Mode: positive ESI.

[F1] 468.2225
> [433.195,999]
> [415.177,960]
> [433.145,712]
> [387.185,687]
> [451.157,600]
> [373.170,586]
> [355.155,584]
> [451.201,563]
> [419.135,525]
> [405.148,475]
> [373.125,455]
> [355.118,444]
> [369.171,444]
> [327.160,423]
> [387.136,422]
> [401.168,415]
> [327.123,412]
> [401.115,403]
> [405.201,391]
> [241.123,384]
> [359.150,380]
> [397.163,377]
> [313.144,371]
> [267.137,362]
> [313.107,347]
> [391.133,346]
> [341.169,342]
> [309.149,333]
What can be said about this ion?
The ion is C23H34NO9+. Observed at 364 s.

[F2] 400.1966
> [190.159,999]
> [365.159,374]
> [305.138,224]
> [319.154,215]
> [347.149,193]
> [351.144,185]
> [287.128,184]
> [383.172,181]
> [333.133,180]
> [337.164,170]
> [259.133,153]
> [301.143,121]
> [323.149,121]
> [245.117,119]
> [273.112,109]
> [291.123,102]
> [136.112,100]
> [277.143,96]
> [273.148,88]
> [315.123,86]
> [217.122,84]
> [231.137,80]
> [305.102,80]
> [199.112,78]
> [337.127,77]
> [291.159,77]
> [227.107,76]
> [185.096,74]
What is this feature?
The ion is C19H30NO8+. Observed at 380 s.

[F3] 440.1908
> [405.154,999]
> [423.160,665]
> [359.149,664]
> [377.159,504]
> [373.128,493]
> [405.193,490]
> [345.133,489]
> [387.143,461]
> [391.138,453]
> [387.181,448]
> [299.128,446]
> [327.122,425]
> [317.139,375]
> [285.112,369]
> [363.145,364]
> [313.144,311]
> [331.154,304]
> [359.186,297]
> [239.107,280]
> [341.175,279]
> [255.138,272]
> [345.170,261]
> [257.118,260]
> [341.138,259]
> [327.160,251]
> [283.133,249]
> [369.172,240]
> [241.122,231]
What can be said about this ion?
C21H30NO9+; most likely C21H26O9 as [M+NH4]+. No structure assigned. Observed at 359 s.

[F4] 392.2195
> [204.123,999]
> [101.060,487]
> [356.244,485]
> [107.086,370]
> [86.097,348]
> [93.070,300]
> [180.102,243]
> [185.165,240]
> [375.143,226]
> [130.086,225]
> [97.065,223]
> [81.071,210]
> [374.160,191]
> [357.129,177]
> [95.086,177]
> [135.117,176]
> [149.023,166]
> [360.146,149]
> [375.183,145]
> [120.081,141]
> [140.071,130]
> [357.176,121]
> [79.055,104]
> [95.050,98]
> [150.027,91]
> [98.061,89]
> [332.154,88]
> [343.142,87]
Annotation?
Tentative composition C19H35ClNO5+. This spectrum alone may not be enough to confirm it. Observed at 357 s.
Peaks: 356.244: C19H34NO5+ (HCl lost) | 204.123: C9H18NO4+ | 180.102: C10H14NO2+ | 149.023: C8H5O3+ | 135.117: C10H15+ | 107.086: C8H11+ | 101.060: C5H9O2+ | 97.065: C6H9O+ | 95.086: C7H11+ | 95.050: C6H7O+ | 93.070: C7H9+ | 81.071: C6H9+ | 79.055: C6H7+

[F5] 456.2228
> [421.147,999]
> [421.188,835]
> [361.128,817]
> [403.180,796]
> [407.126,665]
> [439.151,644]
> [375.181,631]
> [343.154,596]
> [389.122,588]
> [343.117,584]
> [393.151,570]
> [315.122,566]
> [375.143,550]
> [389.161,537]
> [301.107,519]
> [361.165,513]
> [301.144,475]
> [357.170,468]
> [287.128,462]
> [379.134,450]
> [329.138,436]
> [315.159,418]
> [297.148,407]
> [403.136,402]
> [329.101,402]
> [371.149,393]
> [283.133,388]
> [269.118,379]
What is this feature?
The ion is C22H34NO9+. Observed at 366 s.

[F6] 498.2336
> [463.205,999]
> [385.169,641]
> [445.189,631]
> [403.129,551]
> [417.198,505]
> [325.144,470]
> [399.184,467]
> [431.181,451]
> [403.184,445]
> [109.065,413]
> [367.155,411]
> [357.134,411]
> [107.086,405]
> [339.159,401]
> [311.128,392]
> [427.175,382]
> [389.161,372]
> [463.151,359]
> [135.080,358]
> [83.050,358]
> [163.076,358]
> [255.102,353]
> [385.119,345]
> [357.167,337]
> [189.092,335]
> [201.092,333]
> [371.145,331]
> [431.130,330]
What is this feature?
Tentative composition C24H36NO10+. Observed at 374 s.

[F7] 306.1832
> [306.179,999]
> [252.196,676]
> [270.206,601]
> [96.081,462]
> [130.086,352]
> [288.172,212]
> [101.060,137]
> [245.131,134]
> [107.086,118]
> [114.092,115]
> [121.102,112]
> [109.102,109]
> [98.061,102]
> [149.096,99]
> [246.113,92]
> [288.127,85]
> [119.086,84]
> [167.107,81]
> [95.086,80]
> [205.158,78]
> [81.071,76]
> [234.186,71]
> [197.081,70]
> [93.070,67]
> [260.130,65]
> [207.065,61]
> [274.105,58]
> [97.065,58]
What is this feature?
Precursor loses HCl to 270.206. Fragments with one fitting formula: 149.096 C10H13O+, 130.086 C6H12NO2+, 121.102 C9H13+, 119.086 C9H11+, 114.092 C6H12NO+, 109.102 C8H13+, 107.086 C8H11+, 101.060 C5H9O2+, 98.061 C5H8NO+, 97.065 C6H9O+, 96.081 C6H10N+, 95.086 C7H11+, 93.070 C7H9+, 81.071 C6H9+. No formula scored well. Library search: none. Observed at 361 s.

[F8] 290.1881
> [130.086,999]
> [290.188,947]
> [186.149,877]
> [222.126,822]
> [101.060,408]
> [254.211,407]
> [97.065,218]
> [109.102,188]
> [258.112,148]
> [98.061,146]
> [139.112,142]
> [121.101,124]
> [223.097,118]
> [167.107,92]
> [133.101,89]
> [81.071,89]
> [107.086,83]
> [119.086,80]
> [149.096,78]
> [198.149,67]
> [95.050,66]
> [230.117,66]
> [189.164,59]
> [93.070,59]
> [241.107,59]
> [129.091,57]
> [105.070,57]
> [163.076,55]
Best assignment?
Precursor loses HCl to 254.211, C5H8 to 222.126. Fragments with one fitting formula: 149.096 C10H13O+, 139.112 C9H15O+, 133.101 C10H13+, 130.086 C6H12NO2+, 129.091 C7H13O2+, 121.101 C9H13+, 119.086 C9H11+, 109.102 C8H13+, 107.086 C8H11+, 105.070 C8H9+, 101.060 C5H9O2+, 98.061 C5H8NO+, 97.065 C6H9O+, 95.050 C6H7O+, 93.070 C7H9+, 81.071 C6H9+. Ranked ion formulas (unconfirmed): C14H29NO3P+ 0.34. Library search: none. Observed at 377 s.

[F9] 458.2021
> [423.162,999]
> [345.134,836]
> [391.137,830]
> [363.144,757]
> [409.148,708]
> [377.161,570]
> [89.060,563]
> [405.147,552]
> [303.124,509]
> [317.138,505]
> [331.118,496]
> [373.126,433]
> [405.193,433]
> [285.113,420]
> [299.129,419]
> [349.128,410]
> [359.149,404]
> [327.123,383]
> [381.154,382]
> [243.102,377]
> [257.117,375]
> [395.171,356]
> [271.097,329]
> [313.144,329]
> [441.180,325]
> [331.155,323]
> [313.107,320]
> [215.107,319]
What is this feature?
C21H32NO10+; most likely C21H28O10 as [M+NH4]+. No structure assigned. Observed at 365 s.
Peaks: 395.171: C20H27O8+ (CH5NO2 lost) | 377.161: C20H25O7+ (CH7NO3 lost) | 363.144: C19H23O7+ (C2H9NO3 lost) | 359.149: C20H23O6+ (CH9NO4 lost) | 349.128: C18H21O7+ | 345.134: C19H21O6+ | 331.155: C19H23O5+ | 331.118: C18H19O6+ | 327.123: C19H19O5+ | 317.138: C18H21O5+ | 313.144: C19H21O4+ | 313.107: C18H17O5+ | 299.129: C18H19O4+ | 243.102: C15H15O3+ | 215.107: C14H15O2+ | 89.060: C4H9O2+

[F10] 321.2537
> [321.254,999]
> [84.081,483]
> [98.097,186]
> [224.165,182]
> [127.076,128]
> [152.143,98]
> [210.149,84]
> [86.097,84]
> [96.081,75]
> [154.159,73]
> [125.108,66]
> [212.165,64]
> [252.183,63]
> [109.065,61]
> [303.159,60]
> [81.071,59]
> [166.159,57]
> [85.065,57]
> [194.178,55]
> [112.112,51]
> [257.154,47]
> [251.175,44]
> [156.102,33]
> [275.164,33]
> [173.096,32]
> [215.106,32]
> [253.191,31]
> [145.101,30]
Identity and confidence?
Ranked ion formulas (unconfirmed): C19H33N2O2+ 0.68. If C19H33N2O2+: assigned ions: 253.191 C14H25N2O2+, 251.175 C14H23N2O2+, 224.165 C13H22NO2+, 212.165 C12H22NO2+, 210.149 C12H20NO2+, 173.096 C12H13O+, 166.159 C11H20N+, 156.102 C8H14NO2+, 154.159 C10H20N+, 152.143 C10H18N+, 145.101 C11H13+, 127.076 C7H11O2+, 125.108 C7H13N2+, 112.112 C7H14N+, 109.065 C7H9O+, 98.097 C6H12N+, 96.081 C6H10N+, 86.097 C5H12N+, 85.065 C5H9O+, 84.081 C5H10N+, 81.071 C6H9+. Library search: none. Observed at 372 s.

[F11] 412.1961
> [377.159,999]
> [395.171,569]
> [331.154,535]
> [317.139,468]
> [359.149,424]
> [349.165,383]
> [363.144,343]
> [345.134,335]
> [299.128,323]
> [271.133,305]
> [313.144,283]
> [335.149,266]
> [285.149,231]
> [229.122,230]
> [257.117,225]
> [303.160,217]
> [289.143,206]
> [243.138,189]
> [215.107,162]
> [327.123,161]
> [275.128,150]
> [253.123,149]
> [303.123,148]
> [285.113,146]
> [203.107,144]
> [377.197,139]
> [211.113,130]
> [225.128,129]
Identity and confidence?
C20H30NO8+; most likely C20H26O8 as [M+NH4]+. No structure assigned. Observed at 375 s.
Peaks: 395.171: C20H27O8+ (NH3 lost) | 363.144: C19H23O7+ (CH7NO lost) | 359.149: C20H23O6+ (2 H2O + NH3 lost) | 349.165: C19H25O6+ (CH5NO2 lost) | 345.134: C19H21O6+ (CH9NO2 lost) | 335.149: C18H23O6+ (C2H7NO2 lost) | 331.154: C19H23O5+ (CH7NO3 lost) | 327.123: C19H19O5+ (CH11NO3 lost) | 317.139: C18H21O5+ (C2H9NO3 lost) | 313.144: C19H21O4+ (CH9NO4 lost) | 303.160: C18H23O4+ | 303.123: C17H19O5+ | 299.128: C18H19O4+ | 289.143: C17H21O4+ | 285.149: C18H21O3+ | 285.113: C17H17O4+ | 275.128: C16H19O4+ | 271.133: C17H19O3+ | 253.123: C17H17O2+ | 243.138: C16H19O2+ | 229.122: C15H17O2+ | 225.128: C16H17O+ | 215.107: C14H15O2+ | 211.113: C15H15O+ | 203.107: C13H15O2+

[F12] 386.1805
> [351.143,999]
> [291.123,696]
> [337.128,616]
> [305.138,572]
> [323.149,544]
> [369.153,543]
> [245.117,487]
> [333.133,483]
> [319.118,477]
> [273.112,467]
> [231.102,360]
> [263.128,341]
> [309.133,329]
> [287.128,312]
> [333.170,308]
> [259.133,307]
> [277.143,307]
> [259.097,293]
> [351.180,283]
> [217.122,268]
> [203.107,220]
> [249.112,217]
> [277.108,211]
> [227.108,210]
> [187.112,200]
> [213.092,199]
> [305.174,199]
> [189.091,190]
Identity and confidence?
C18H28NO8+; most likely C18H24O8 as [M+NH4]+. No structure assigned. Observed at 364 s.

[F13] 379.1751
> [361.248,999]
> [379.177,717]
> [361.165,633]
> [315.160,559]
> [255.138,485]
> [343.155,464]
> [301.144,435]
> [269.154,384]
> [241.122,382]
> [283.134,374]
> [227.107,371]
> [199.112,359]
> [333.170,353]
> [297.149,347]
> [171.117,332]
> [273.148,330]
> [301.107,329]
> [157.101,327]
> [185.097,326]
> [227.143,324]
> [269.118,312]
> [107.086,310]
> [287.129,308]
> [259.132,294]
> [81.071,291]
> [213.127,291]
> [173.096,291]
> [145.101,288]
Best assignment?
C20H27O7+; most likely C20H26O7 as [M+H]+. No structure assigned. Observed at 379 s.
Peaks: 379.177: C20H27O7+ (precursor) | 361.165: C20H25O6+ (H2O lost) | 343.155: C20H23O5+ (2 H2O lost) | 333.170: C19H25O5+ (CH2O2 lost) | 315.160: C19H23O4+ (CH2O2 + H2O lost) | 301.144: C18H21O4+ (C2H6O3 lost) | 301.107: C17H17O5+ (C3H10O2 lost) | 297.149: C19H21O3+ (CH6O4 lost) | 287.129: C17H19O4+ (C3H8O3 lost) | 283.134: C18H19O3+ (C2H8O4 lost) | 269.154: C18H21O2+ | 269.118: C17H17O3+ | 227.107: C15H15O2+ | 213.127: C15H17O+ | 199.112: C14H15O+ | 185.097: C13H13O+ | 173.096: C12H13O+ | 171.117: C13H15+ | 157.101: C12H13+ | 145.101: C11H13+ | 107.086: C8H11+ | 81.071: C6H9+

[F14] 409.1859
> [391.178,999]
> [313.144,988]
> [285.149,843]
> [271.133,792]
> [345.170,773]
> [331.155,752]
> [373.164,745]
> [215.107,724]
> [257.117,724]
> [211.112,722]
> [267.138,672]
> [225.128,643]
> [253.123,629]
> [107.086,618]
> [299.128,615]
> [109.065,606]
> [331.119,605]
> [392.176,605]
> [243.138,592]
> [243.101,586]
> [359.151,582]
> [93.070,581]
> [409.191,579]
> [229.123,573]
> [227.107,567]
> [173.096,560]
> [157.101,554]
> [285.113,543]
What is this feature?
C21H29O8+; most likely C21H28O8 as [M+H]+. No structure assigned. Observed at 378 s.
Peaks: 409.191: C21H29O8+ (precursor) | 359.151: C20H23O6+ (CH6O2 lost) | 345.170: C20H25O5+ (CH2O2 + H2O lost) | 331.155: C19H23O5+ (C2H6O3 lost) | 331.119: C18H19O6+ (C3H10O2 lost) | 313.144: C19H21O4+ (C2H8O4 lost) | 299.128: C18H19O4+ | 285.149: C18H21O3+ | 271.133: C17H19O3+ | 267.138: C18H19O2+ | 257.117: C16H17O3+ | 243.138: C16H19O2+ | 229.123: C15H17O2+ | 227.107: C15H15O2+ | 225.128: C16H17O+ | 215.107: C14H15O2+ | 211.112: C15H15O+ | 173.096: C12H13O+ | 157.101: C12H13+ | 109.065: C7H9O+ | 107.086: C8H11+ | 93.070: C7H9+

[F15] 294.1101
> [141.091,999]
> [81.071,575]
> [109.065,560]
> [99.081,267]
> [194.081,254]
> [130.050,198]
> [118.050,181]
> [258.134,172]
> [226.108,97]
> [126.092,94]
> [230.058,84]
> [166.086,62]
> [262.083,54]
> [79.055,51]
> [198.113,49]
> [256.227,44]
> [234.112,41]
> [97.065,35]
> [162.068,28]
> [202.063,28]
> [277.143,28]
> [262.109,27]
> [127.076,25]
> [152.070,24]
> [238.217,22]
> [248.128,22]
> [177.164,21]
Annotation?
Ranked ion formulas (unconfirmed): C11H21NO6P+ 0.64. If right, neutral C11H20NO6P, [M+H]+. If C11H21NO6P+: peaks explained: 230.058 C9H13NO4P+, 198.113 C10H16NO3+, 194.081 C10H12NO3+, 166.086 C9H12NO2+, 141.091 C8H13O2+, 130.050 C5H8NO3+, 126.092 C7H12NO+, 118.050 C4H8NO3+, 109.065 C7H9O+, 99.081 C6H11O+, 81.071 C6H9+, 79.055 C6H7+. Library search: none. Observed at 371 s.

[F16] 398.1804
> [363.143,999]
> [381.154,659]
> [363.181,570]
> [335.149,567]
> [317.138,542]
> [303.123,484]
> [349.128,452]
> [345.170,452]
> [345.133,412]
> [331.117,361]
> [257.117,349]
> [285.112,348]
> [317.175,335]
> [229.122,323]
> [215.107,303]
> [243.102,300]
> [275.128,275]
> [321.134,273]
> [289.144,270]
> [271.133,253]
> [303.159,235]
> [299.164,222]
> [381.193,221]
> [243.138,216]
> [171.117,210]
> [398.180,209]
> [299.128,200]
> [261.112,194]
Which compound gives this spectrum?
C19H28NO8+; most likely C19H24O8 as [M+NH4]+. No structure assigned. Observed at 368 s.
Peaks: 398.180: C19H28NO8+ (precursor) | 335.149: C18H23O6+ (CH5NO2 lost) | 321.134: C17H21O6+ (C2H7NO2 lost) | 317.138: C18H21O5+ (CH7NO3 lost) | 303.123: C17H19O5+ (C2H9NO3 lost) | 299.128: C18H19O4+ (CH9NO4 lost) | 289.144: C17H21O4+ | 285.112: C17H17O4+ | 275.128: C16H19O4+ | 271.133: C17H19O3+ | 261.112: C15H17O4+ | 257.117: C16H17O3+ | 243.138: C16H19O2+ | 229.122: C15H17O2+ | 215.107: C14H15O2+ | 171.117: C13H15+

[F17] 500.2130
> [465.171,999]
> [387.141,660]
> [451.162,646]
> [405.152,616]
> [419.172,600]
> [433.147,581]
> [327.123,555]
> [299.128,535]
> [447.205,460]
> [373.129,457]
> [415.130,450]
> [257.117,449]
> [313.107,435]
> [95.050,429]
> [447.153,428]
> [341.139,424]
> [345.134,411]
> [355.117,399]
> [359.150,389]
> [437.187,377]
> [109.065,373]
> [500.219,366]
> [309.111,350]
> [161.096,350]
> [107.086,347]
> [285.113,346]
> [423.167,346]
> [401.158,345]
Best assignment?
The ion is C23H34NO11+. Observed at 360 s.

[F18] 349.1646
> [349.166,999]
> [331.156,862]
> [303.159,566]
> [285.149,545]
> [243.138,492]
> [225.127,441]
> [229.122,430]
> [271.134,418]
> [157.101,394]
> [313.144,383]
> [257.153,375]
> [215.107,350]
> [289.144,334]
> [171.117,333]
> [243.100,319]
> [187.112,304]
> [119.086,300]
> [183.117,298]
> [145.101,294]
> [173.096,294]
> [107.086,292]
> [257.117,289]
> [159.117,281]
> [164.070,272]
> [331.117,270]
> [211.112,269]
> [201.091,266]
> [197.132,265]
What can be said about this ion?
C19H25O6+; most likely C19H24O6 as [M+H]+. No structure assigned. Observed at 379 s.
Peaks: 349.166: C19H25O6+ (precursor) | 331.156: C19H23O5+ (H2O lost) | 313.144: C19H21O4+ (2 H2O lost) | 303.159: C18H23O4+ (CH2O2 lost) | 289.144: C17H21O4+ (C2H4O2 lost) | 285.149: C18H21O3+ (CH2O2 + H2O lost) | 271.134: C17H19O3+ (C2H6O3 lost) | 257.153: C17H21O2+ (C2H4O4 lost) | 243.138: C16H19O2+ | 225.127: C16H17O+ | 215.107: C14H15O2+ | 211.112: C15H15O+ | 201.091: C13H13O2+ | 197.132: C15H17+ | 187.112: C13H15O+ | 183.117: C14H15+ | 173.096: C12H13O+ | 171.117: C13H15+ | 159.117: C12H15+ | 157.101: C12H13+ | 145.101: C11H13+ | 119.086: C9H11+ | 107.086: C8H11+

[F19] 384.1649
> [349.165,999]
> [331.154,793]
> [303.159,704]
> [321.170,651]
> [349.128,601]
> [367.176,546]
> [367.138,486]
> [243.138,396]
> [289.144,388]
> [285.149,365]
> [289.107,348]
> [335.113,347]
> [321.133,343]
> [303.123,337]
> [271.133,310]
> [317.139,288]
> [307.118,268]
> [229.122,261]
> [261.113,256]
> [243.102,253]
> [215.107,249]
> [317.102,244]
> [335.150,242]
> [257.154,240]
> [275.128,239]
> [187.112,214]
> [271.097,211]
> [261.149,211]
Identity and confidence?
C18H26NO8+; most likely C18H22O8 as [M+NH4]+. No structure assigned. Observed at 362 s.
Peaks: 335.113: C17H19O7+ (CH7NO lost) | 321.133: C17H21O6+ (CH5NO2 lost) | 317.102: C17H17O6+ (CH9NO2 lost) | 307.118: C16H19O6+ (C2H7NO2 lost) | 303.123: C17H19O5+ (CH7NO3 lost) | 289.144: C17H21O4+ (CH5NO4 lost) | 289.107: C16H17O5+ (C2H9NO3 lost) | 275.128: C16H19O4+ | 271.133: C17H19O3+ | 271.097: C16H15O4+ | 261.149: C16H21O3+ | 261.113: C15H17O4+ | 257.154: C17H21O2+ | 243.138: C16H19O2+ | 243.102: C15H15O3+ | 229.122: C15H17O2+ | 215.107: C14H15O2+ | 187.112: C13H15O+

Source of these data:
Source given for the study: environmental samples
Acquired on: Q Exactive
Preparation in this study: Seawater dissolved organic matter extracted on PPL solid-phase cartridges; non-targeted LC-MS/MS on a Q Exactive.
Extract: PPL solid-phase extraction
Material: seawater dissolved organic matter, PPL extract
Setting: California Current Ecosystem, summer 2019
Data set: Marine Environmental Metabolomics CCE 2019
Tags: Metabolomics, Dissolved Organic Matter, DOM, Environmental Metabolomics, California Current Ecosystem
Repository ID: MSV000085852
